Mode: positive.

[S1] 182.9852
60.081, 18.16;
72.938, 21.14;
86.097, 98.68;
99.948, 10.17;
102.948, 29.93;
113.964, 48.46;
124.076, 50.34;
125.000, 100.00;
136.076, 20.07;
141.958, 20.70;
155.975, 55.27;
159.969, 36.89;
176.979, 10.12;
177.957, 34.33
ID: Likely inorganic or metal-containing ion. (p = 0.80). tR 0.6 min.

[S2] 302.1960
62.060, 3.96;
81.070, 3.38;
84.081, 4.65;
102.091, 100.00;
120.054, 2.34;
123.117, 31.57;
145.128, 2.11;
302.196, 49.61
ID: [M+H]+ of C15H27NO5; best candidate, uncertain: CC1(C)CC(OC(=O)CCC(=O)O)CC(C)(C)N1CCO. (p = 0.65). tR 0.6 min.
Ranked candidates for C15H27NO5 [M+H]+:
- CC1(C)CC(OC(=O)CCC(=O)O)CC(C)(C)N1CCO: 0.65
- CC1(C)CC(O)CC(C)(C)N1CCOC(=O)CCC(=O)O: 0.05
- CCON1C(C)(C)CC(OC(=O)CCC(=O)O)CC1(C)C: 0.04
- CC(O)N1C(C)(C)CC(OC(=O)CCC(=O)O)CC1(C)C: 0.03
- other: 0.23
Fragment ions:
- m/z 84.081 C5H10N+
- m/z 102.091 C5H12NO+
- m/z 123.117 C9H15+
- m/z 302.196 C15H28NO5+ precursor

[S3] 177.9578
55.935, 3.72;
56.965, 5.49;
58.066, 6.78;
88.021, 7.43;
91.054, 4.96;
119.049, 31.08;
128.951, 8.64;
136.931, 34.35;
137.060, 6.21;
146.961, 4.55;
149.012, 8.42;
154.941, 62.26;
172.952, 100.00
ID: Likely inorganic or metal-containing ion. (p = 0.80). tR 0.6 min.

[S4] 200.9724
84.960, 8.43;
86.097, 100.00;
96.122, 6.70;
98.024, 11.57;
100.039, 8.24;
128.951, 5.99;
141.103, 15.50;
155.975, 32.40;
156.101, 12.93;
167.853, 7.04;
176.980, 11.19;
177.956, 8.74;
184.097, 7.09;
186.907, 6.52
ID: Likely inorganic or metal-containing ion. A better scan would help confirm this. (p = 0.78). tR 0.6 min.

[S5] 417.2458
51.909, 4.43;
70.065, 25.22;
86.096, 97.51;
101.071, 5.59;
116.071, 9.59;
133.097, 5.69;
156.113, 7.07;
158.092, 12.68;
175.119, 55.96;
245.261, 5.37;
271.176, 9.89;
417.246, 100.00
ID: Ion C17H33N6O6+, likely [M+H]+ of C17H32N6O6; structure open. Likely class: Polypeptides. (p = 0.96). tR 0.7 min.
Ranked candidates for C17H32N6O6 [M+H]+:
- glutamylleucylarginine, CC(C)CC(NC(=O)C(N)CCC(=O)O)C(=O)NC(CCCN=C(N)N)C(=O)O: 0.09
- CC(C)CC(NC(=O)CCC(N)C(=O)O)C(=O)NC(CCCN=C(N)N)C(=O)O: 0.06
- leucylglutamylarginine, CC(C)CC(N)C(=O)NC(CCC(=O)O)C(=O)NC(CCCN=C(N)N)C(=O)O: 0.04
- other: 0.81
Fragment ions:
- m/z 70.065 C4H8N+
- m/z 86.096 C5H12N+
- m/z 101.071 C4H9N2O+
- m/z 116.071 C5H10NO2+
- m/z 133.097 C5H13N2O2+
- m/z 156.113 C7H14N3O+
- m/z 158.092 C6H12N3O2+
- m/z 175.119 C6H15N4O2+
- m/z 271.176 C12H23N4O3+
- m/z 417.246 C17H33N6O6+ precursor

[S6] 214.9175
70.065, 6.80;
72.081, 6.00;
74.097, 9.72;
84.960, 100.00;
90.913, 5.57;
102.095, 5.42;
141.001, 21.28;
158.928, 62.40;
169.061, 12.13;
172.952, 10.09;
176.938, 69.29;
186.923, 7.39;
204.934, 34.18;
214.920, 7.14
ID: Likely inorganic or metal-containing ion. (p = 0.80). tR 0.7 min.

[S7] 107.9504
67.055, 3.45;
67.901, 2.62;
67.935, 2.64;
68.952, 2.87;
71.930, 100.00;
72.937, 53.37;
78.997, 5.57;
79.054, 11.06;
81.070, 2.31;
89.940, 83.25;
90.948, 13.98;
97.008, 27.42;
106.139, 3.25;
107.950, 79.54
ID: Likely inorganic or metal-containing ion. (p = 0.80). tR 0.7 min.

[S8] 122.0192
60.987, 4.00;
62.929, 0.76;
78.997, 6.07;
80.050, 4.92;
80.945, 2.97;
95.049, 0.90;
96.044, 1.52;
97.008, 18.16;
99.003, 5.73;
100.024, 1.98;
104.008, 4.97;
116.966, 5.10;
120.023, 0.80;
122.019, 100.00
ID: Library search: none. No formula scored well. Mass differences fit H2O to 104.008. tR 0.7 min.

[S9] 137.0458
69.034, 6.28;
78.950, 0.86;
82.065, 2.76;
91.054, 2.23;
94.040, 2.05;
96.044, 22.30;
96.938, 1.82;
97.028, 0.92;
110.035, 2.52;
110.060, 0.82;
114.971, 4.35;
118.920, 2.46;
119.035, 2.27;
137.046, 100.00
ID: Ion C5H5N4O+, likely [M+H]+ of C5H4N4O; structure open. tR 0.8 min.

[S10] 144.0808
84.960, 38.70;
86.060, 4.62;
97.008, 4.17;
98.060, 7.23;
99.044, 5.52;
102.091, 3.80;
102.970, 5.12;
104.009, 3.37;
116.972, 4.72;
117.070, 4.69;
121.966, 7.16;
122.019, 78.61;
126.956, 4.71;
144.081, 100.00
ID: Best ion formula, uncertain: C10H10N+. May be an in-source fragment. tR 0.8 min.

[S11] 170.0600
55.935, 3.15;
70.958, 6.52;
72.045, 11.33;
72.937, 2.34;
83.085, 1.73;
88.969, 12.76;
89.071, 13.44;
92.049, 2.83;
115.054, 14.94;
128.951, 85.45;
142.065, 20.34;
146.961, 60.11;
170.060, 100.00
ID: Composition C11H8NO+; not identified further. tR 0.8 min.

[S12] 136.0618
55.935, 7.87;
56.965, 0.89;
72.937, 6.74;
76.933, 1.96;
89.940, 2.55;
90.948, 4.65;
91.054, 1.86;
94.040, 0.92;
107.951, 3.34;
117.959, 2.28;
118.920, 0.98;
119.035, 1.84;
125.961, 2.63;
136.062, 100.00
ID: Likely inorganic or metal-containing ion. (p = 0.80). tR 0.9 min.

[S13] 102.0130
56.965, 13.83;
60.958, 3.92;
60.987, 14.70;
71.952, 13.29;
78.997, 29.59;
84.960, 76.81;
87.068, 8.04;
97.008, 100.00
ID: Likely inorganic or metal-containing ion. (p = 0.80). tR 0.9 min.

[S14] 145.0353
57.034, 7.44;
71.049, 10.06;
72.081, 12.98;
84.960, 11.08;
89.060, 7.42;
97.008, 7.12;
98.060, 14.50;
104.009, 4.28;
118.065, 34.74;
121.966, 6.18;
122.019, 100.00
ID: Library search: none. No formula scored well. tR 1.0 min.

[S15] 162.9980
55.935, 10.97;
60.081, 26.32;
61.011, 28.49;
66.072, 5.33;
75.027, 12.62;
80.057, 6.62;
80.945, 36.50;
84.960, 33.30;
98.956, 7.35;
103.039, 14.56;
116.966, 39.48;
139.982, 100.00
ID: Likely inorganic or metal-containing ion. (p = 0.80). tR 1.0 min.

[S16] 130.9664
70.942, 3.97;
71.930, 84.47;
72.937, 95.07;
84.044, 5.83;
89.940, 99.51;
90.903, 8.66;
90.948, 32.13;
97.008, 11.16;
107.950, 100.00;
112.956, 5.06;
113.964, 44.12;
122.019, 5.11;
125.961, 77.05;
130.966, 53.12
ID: Likely iron adduct ion: FeC2H5NO2+. (p = 0.97). tR 1.1 min.

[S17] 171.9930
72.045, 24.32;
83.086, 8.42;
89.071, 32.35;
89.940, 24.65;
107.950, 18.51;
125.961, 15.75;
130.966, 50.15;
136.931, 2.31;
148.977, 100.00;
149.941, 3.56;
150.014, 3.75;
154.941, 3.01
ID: Likely inorganic or metal-containing ion. (p = 0.80). tR 1.1 min.

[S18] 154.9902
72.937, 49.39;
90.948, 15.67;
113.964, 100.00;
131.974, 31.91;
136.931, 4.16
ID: Likely inorganic or metal-containing ion. (p = 0.80). tR 1.1 min.

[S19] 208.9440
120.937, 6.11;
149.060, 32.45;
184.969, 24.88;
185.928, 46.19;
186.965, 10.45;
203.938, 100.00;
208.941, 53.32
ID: Likely inorganic or metal-containing ion. (p = 0.80). tR 1.1 min.

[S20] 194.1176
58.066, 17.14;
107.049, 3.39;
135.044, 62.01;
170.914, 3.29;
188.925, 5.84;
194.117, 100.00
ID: [M]+ of C11H16NO2; best candidate, uncertain: (4-carboxyphenyl)methyl-trimethylazanium, C[N+](C)(C)Cc1ccc(C(=O)O)cc1. (p = 0.57). tR 1.1 min.
Ranked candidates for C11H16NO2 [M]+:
- (4-carboxyphenyl)methyl-trimethylazanium, C[N+](C)(C)Cc1ccc(C(=O)O)cc1: 0.57
- (3-carboxyphenyl)methyl-trimethylazanium, C[N+](C)(C)Cc1cccc(C(=O)O)c1: 0.06
- other: 0.37
Fragment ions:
- m/z 58.066 C3H8N+
- m/z 107.049 C7H7O+ loss of C4H9NO
- m/z 135.044 C8H7O2+ loss of C3H9N
- m/z 194.117 C11H16NO2+ precursor

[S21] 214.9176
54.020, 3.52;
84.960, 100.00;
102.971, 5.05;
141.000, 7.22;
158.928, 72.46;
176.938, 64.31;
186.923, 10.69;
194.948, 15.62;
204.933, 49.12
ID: Likely inorganic or metal-containing ion. (p = 0.80). tR 1.2 min.

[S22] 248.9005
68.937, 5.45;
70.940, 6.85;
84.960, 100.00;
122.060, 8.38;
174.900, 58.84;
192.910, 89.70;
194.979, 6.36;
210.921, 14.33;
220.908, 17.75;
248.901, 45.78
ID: Likely inorganic or metal-containing ion. (p = 0.80). tR 1.2 min.

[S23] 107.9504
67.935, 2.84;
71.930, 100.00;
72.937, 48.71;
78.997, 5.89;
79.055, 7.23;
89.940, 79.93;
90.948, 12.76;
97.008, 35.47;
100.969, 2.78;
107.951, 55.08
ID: Likely inorganic or metal-containing ion. (p = 0.80). tR 1.2 min.

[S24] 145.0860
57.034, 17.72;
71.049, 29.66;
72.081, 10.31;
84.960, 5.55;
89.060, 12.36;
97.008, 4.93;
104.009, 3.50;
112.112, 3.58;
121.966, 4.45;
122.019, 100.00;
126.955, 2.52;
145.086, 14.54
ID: Composition C7H13O3+; not identified further. Some main peaks are unassigned, so the spectrum may be mixed. tR 1.3 min.

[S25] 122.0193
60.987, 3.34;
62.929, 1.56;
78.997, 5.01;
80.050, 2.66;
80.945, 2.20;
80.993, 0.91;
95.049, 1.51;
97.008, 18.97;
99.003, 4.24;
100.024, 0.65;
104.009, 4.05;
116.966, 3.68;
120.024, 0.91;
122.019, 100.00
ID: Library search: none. No formula scored well. Mass differences fit H2O to 104.009. tR 1.3 min.

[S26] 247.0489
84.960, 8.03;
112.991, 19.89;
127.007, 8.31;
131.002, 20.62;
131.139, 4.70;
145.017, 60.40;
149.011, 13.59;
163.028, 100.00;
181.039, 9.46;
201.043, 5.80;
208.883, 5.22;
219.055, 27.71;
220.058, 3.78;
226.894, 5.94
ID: Likely metal adduct ion. (p = 0.93). tR 1.3 min.

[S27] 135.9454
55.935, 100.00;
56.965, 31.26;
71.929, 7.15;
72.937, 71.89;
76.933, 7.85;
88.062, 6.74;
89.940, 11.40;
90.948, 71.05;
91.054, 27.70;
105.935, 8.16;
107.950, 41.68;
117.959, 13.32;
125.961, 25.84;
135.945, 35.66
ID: Likely inorganic or metal-containing ion. (p = 0.80). tR 1.3 min.

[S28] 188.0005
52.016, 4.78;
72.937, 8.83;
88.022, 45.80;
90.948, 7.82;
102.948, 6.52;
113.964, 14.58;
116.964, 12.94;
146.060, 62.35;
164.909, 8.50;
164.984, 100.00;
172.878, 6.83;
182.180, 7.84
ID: Likely inorganic or metal-containing ion. (p = 0.80). tR 1.3 min.

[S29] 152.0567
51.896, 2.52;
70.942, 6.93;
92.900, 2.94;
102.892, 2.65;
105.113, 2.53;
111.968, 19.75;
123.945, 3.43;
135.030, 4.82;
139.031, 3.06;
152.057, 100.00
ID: Composition C5H6N5O+; not identified further. tR 1.3 min.

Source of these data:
Source: Mus musculus
Instrument: Q Exactive
Preparation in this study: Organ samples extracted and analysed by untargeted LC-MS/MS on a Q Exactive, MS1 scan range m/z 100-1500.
This injection: sex: female; material: thymus
Data set: ABX 3D Mouse Plates 22-28
MassIVE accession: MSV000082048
